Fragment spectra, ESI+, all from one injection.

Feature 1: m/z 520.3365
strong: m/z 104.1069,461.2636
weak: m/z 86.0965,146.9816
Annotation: Ion C24H52NNaO7P+, likely [M+Na]+ of C24H52NO7P; structure open. Likely class: Glycerophospholipids. RT = 324 s.
Structure candidates for C24H52NO7P [M+Na]+, most likely first: 1-O-(1-hydroxyhexadecyl)-glycero-3-phosphocholine, CCCCCCCCCCCCCCCC(O)OCC(O)COP(=O)([O-])OCC[N+](C)(C)C 0.17; CCCCCCCCCCCCCCCCOOCC(O)COP(=O)([O-])OCC[N+](C)(C)C 0.05; other 0.78
Peak assignments: 86.0965 = C5H12N+; 104.1069 = C5H14NO+; 146.9816 = C2H5NaO4P+; 461.2636 = C21H43NaO7P+ loss of C3H9N

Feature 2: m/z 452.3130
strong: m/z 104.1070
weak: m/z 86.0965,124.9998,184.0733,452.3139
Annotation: Ion C22H47NO6P+, likely [M+H]+ of C22H46NO6P; structure open. RT = 329 s.
Peak assignments: 86.0965 = C5H12N+; 104.1070 = C5H14NO+; 124.9998 = C2H6O4P+; 184.0733 = C5H15NO4P+; 452.3139 = precursor

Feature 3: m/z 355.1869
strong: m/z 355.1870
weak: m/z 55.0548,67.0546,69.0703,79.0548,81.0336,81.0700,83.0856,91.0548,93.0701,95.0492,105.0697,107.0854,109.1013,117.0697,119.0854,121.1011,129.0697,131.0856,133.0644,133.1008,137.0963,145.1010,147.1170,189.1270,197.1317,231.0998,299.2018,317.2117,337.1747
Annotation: Best ion formula, uncertain: C20H28NaO4+. A better scan would help confirm this. RT = 330 s.
Peak assignments: 55.0548 = C4H7+; 67.0546 = C5H7+; 69.0703 = C5H9+; 79.0548 = C6H7+; 81.0336 = C5H5O+; 81.0700 = C6H9+; 83.0856 = C6H11+; 91.0548 = C7H7+; 93.0701 = C7H9+; 95.0492 = C6H7O+; 105.0697 = C8H9+; 107.0854 = C8H11+; 109.1013 = C8H13+; 117.0697 = C9H9+; 119.0854 = C9H11+; 121.1011 = C9H13+; 129.0697 = C10H9+; 131.0856 = C10H11+; 133.0644 = C9H9O+; 133.1008 = C10H13+; 137.0963 = C9H13O+; 145.1010 = C11H13+; 147.1170 = C11H15+; 189.1270 = C13H17O+; 197.1317 = C15H17+; 231.0998 = C12H16NaO3+; 355.1870 = precursor

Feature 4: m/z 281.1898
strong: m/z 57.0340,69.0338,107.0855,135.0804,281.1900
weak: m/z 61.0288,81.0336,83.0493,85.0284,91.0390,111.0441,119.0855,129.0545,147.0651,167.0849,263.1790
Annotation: The ion is C20H25O+. A better scan would help confirm this. RT = 333 s.
Peak assignments: 57.0340 = C3H5O+; 69.0338 = C4H5O+; 81.0336 = C5H5O+; 83.0493 = C5H7O+; 107.0855 = C8H11+; 119.0855 = C9H11+; 135.0804 = C9H11O+; 167.0849 = C13H11+; 263.1790 = C20H23+ loss of H2O; 281.1900 = precursor

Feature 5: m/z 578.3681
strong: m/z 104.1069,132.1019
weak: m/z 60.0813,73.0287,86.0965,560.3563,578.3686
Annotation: Best ion formula, uncertain: C32H52NO8+. RT = 333 s.
Peak assignments: 60.0813 = C3H10N+; 73.0287 = C3H5O2+; 86.0965 = C5H12N+; 104.1069 = C5H14NO+; 132.1019 = C6H14NO2+; 560.3563 = C32H50NO7+ loss of H2O; 578.3686 = precursor

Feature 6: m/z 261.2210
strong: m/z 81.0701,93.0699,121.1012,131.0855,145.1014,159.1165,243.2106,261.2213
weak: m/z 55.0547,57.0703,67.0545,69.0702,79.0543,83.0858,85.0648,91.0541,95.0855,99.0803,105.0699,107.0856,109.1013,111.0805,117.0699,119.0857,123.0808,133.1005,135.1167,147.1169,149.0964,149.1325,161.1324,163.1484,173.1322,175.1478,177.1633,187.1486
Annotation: Tentatively the lipid FA 18:3 (C18H30O2, [M+H-H2O]+). RT = 337 s.
Peak assignments: 55.0547 = C4H7+; 57.0703 = C4H9+; 67.0545 = C5H7+; 69.0702 = C5H9+; 79.0543 = C6H7+; 81.0701 = C6H9+; 83.0858 = C6H11+; 85.0648 = C5H9O+; 91.0541 = C7H7+; 93.0699 = C7H9+; 95.0855 = C7H11+; 99.0803 = C6H11O+; 105.0699 = C8H9+; 107.0856 = C8H11+; 109.1013 = C8H13+; 111.0805 = C7H11O+; 117.0699 = C9H9+; 119.0857 = C9H11+; 121.1012 = C9H13+; 123.0808 = C8H11O+; 131.0855 = C10H11+; 133.1005 = C10H13+; 135.1167 = C10H15+; 145.1014 = C11H13+; 147.1169 = C11H15+; 149.0964 = C10H13O+; 149.1325 = C11H17+; 159.1165 = C12H15+; 161.1324 = C12H17+; 163.1484 = C12H19+ loss of C6H10O; 173.1322 = C13H17+ loss of C5H12O; 175.1478 = C13H19+ loss of C5H10O; 177.1633 = C13H21+ loss of C5H8O; 187.1486 = C14H19+ loss of C4H10O; 243.2106 = C18H27+ loss of H2O; 261.2213 = precursor

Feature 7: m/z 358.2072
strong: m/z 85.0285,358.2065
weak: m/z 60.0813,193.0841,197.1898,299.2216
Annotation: Candidate ion formulas, none certain: C14H32NO9+ (67% of fragment height). Assuming C14H32NO9+: main product ions: 197.1898 C13H25O+, 85.0285 C4H5O2+, 60.0813 C3H10N+. RT = 340 s

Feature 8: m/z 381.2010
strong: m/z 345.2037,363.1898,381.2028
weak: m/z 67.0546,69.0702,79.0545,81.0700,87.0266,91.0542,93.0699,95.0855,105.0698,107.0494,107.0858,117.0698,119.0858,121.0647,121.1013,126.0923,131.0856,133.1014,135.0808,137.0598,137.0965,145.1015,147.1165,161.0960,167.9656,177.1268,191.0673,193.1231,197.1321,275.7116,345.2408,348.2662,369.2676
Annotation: Best ion formula, uncertain: C22H30NaO4+. RT = 341 s.
Peak assignments: 67.0546 = C5H7+; 69.0702 = C5H9+; 79.0545 = C6H7+; 81.0700 = C6H9+; 91.0542 = C7H7+; 93.0699 = C7H9+; 95.0855 = C7H11+; 105.0698 = C8H9+; 107.0494 = C7H7O+; 107.0858 = C8H11+; 117.0698 = C9H9+; 119.0858 = C9H11+; 121.0647 = C8H9O+; 121.1013 = C9H13+; 131.0856 = C10H11+; 133.1014 = C10H13+; 135.0808 = C9H11O+; 137.0598 = C8H9O2+; 137.0965 = C9H13O+; 145.1015 = C11H13+; 147.1165 = C11H15+; 161.0960 = C11H13O+; 177.1268 = C12H17O+; 191.0673 = C9H12NaO3+; 193.1231 = C12H17O2+; 197.1321 = C15H17+; 381.2028 = precursor

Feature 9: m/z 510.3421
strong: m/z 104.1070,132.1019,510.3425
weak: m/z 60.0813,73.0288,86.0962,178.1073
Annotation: Likely LDGCC 18:4, CCC=CCC=CCC=CCC=CCCCCC(=O)OCC(O)COC(OCC[N+](C)(C)C)C(=O)[O-] or a close isomer (C28H47NO7, [M+H]+). RT = 341 s.
Structure candidates for C28H47NO7 [M+H]+, most likely first: LDGCC 18:4, CCC=CCC=CCC=CCC=CCCCCC(=O)OCC(O)COC(OCC[N+](C)(C)C)C(=O)[O-] 0.76; other 0.24
Peak assignments: 60.0813 = C3H10N+; 73.0288 = C3H5O2+; 86.0962 = C5H12N+; 104.1070 = C5H14NO+; 132.1019 = C6H14NO2+; 178.1073 = C7H16NO4+; 510.3425 = precursor

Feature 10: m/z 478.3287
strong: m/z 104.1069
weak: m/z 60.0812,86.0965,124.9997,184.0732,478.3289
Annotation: Probably LPC O-16:2, C24H48NO6P, as [M+H]+. RT = 342 s.
Peak assignments: 60.0812 = C3H10N+; 86.0965 = C5H12N+; 104.1069 = C5H14NO+; 124.9997 = C2H6O4P+; 184.0732 = C5H15NO4P+; 478.3289 = precursor

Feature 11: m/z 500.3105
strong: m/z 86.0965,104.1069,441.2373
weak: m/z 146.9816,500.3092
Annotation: Tentatively the lipid LPC O-16:2 (C24H48NO6P, [M+Na]+). RT = 343 s.
Peak assignments: 86.0965 = C5H12N+; 104.1069 = C5H14NO+; 146.9816 = C2H5NaO4P+; 441.2373 = C21H39NaO6P+ loss of C3H9N; 500.3092 = precursor

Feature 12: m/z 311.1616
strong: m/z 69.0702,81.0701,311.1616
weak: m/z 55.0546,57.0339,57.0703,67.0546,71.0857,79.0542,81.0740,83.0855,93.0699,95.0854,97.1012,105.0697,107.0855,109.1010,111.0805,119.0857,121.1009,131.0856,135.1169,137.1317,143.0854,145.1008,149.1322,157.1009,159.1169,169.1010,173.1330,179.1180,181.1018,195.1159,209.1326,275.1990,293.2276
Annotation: Candidate ion formulas, none certain: C13H28O6P+ (92% of fragment height); C18H24NaO3+ (92% of fragment height). Top candidate: [M+H]+ of C13H27O6P. Assuming C13H28O6P+: fragment formulas: 169.1010 C13H13+, 159.1169 C12H15+, 157.1009 C12H13+, 149.1322 C11H17+, 145.1008 C11H13+, 143.0854 C11H11+, 137.1317 C10H17+, 135.1169 C10H15+, 131.0856 C10H11+, 121.1009 C9H13+, 119.0857 C9H11+, 111.0805 C7H11O+, 109.1010 C8H13+, 107.0855 C8H11+, 105.0697 C8H9+, 97.1012 C7H13+, 95.0854 C7H11+, 93.0699 C7H9+, 83.0855 C6H11+, 81.0701 C6H9+, 79.0542 C6H7+, 71.0857 C5H11+, 69.0702 C5H9+, 67.0546 C5H7+, 57.0703 C4H9+, 57.0339 C3H5O+, 55.0546 C4H7+. RT = 344 s

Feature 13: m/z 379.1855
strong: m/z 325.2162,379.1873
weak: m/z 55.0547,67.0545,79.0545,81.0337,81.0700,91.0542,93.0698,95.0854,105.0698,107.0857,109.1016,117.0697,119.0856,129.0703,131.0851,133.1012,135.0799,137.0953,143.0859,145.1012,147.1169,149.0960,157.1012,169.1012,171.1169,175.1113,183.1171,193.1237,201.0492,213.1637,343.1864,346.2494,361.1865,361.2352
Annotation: Fragments with one fitting formula: 171.1169 C13H15+, 169.1012 C13H13+, 157.1012 C12H13+, 149.0960 C10H13O+, 147.1169 C11H15+, 145.1012 C11H13+, 143.0859 C11H11+, 133.1012 C10H13+, 131.0851 C10H11+, 129.0703 C10H9+, 119.0856 C9H11+, 117.0697 C9H9+, 109.1016 C8H13+, 107.0857 C8H11+, 105.0698 C8H9+, 95.0854 C7H11+, 93.0698 C7H9+, 91.0542 C7H7+, 81.0700 C6H9+, 81.0337 C5H5O+, 79.0545 C6H7+, 67.0545 C5H7+, 55.0547 C4H7+. Often a marker: 91.0542 (benzyl or tropylium); isomers are possible. RT = 346 s

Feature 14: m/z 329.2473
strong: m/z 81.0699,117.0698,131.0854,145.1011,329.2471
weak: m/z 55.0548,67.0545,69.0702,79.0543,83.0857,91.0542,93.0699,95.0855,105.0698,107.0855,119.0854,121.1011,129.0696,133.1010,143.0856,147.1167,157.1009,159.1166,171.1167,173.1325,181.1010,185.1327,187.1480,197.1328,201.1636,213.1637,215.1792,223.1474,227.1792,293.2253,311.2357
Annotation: Probably FA 22:5;O, C22H34O3, as [M+H-H2O]+. RT = 347 s.
Peak assignments: 55.0548 = C4H7+; 67.0545 = C5H7+; 69.0702 = C5H9+; 79.0543 = C6H7+; 81.0699 = C6H9+; 83.0857 = C6H11+; 91.0542 = C7H7+; 93.0699 = C7H9+; 95.0855 = C7H11+; 105.0698 = C8H9+; 107.0855 = C8H11+; 117.0698 = C9H9+; 119.0854 = C9H11+; 121.1011 = C9H13+; 129.0696 = C10H9+; 131.0854 = C10H11+; 133.1010 = C10H13+; 143.0856 = C11H11+; 145.1011 = C11H13+; 147.1167 = C11H15+; 157.1009 = C12H13+; 159.1166 = C12H15+; 171.1167 = C13H15+; 173.1325 = C13H17+; 185.1327 = C14H17+; 187.1480 = C14H19+; 197.1328 = C15H17+; 201.1636 = C15H21+; 213.1637 = C16H21+; 215.1792 = C16H23+; 227.1792 = C17H23+; 293.2253 = C22H29+ loss of 2 H2O; 311.2357 = C22H31O+ loss of H2O; 329.2471 = precursor

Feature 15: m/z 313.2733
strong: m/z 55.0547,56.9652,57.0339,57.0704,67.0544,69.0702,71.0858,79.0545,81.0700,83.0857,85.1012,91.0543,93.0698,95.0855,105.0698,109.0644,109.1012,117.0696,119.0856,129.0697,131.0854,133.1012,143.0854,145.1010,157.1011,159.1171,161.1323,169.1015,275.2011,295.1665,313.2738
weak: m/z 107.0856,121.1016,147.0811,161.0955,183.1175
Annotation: Best ion formula, uncertain: C19H37O3+. Possibly formed in the source. RT = 348 s.
Peak assignments: 55.0547 = C4H7+; 57.0339 = C3H5O+; 57.0704 = C4H9+; 67.0544 = C5H7+; 69.0702 = C5H9+; 71.0858 = C5H11+; 79.0545 = C6H7+; 81.0700 = C6H9+; 83.0857 = C6H11+; 85.1012 = C6H13+; 91.0543 = C7H7+; 93.0698 = C7H9+; 95.0855 = C7H11+; 105.0698 = C8H9+; 107.0856 = C8H11+; 109.0644 = C7H9O+; 109.1012 = C8H13+; 117.0696 = C9H9+; 119.0856 = C9H11+; 121.1016 = C9H13+; 131.0854 = C10H11+; 133.1012 = C10H13+; 145.1010 = C11H13+; 159.1171 = C12H15+; 161.1323 = C12H17+; 313.2738 = precursor

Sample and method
Source given for the study: environmental samples
Acquired on: Q Exactive
Run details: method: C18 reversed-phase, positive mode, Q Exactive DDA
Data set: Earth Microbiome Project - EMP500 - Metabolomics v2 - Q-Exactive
